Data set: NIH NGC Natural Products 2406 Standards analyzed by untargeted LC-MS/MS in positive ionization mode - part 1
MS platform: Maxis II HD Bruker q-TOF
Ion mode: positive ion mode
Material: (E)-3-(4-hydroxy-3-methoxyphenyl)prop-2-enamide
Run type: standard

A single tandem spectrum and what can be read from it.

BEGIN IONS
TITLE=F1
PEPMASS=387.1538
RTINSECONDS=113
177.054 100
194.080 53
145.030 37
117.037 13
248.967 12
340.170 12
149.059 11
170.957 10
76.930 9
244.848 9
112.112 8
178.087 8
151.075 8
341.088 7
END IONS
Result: Tentatively Ferulamide, COc1cc(C=CC(N)=O)ccc1O or a related isomer (C10H11NO3, [2M+H]+). Another ion of the same compound would help confirm this.
Annotated peaks: 194.080 C10H12NO3+ | 178.087 C10H12NO2+ | 177.054 C10H9O3+ | 151.075 C9H11O2+ | 149.059 C9H9O2+ | 145.030 C9H5O2+ | 112.112 C7H14N+
